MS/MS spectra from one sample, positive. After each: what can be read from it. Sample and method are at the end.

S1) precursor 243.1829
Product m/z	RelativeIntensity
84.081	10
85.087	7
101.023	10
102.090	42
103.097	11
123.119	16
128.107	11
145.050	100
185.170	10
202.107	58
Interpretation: Low-mass fragments fit 103.097 C3H11N4+, 84.081 C5H10N+. Retention 1.1 min.

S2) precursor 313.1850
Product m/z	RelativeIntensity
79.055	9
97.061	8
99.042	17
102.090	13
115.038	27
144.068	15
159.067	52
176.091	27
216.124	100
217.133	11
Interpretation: Low-mass fragments fit 79.055 C6H7+. Retention 1.5 min.

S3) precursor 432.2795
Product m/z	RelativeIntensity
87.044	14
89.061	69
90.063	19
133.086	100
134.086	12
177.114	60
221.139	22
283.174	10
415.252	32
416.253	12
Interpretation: Likely Nonaethylene glycol, OCCOCCOCCOCCOCCOCCOCCOCCOCCO (C18H38O10, [M+NH4]+). Class: Organooxygen compounds. Retention 3.0 min.
Annotated peaks: 87.044 = C4H7O2+; 89.061 = C4H9O2+ (piece *CCOCCO); 133.086 = C6H13O3+ (piece *CCOCCOCCO); 177.114 = C8H17O4+ (piece *CCOCCOCCOCCO); 221.139 = C10H21O5+ (piece *CCOCCOCCOCCOCCO); 283.174 = C12H27O7+ (piece *OCCOCCOCCOCCOCCOCCO); 415.252 = C18H39O10+ loss of NH3
Possible structures for C18H38O10 [M+NH4]+ (probability): Nonaethylene glycol, OCCOCCOCCOCCOCCOCCOCCOCCOCCO 74%; something else 26%

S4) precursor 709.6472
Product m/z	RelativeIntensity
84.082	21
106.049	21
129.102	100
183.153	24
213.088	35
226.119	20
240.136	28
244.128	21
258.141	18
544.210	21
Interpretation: Low-mass fragments fit 106.049 C3H8NO3+, 84.082 C5H10N+. Retention 3.1 min.

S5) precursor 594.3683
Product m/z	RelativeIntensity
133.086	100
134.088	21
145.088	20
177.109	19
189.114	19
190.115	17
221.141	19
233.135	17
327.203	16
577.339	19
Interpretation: Precursor loses NH3 to 577.339. Retention 3.2 min.

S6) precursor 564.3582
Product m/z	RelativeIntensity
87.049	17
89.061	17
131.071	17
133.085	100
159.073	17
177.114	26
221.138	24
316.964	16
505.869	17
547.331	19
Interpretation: Likely dodecaethylene glycol, OCCOCCOCCOCCOCCOCCOCCOCCOCCOCCOCCOCCO (C24H50O13, [M+NH4]+). Retention 3.3 min.

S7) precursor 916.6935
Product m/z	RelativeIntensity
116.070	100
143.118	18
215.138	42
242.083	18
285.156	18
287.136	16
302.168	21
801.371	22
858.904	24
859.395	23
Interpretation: Low-mass fragments fit 116.070 C5H10NO2+. Retention 3.4 min.

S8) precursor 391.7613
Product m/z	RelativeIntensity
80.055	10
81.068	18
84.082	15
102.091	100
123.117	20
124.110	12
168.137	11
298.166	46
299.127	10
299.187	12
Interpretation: Low-mass fragments fit 84.082 C5H10N+. Retention 3.7 min.

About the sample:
Sample origin: Homo sapiens
Acquired on: maXis
Study design: Untargeted LC-MS metabolomics of human breast milk samples to detect maternal drugs and dietary compounds in milk. The runs are milk samples from mothers plus blanks; there is no experimental group design.
Sample metadata: material: breast milk; method: RPLC positive mode, maXis impact HD
Title: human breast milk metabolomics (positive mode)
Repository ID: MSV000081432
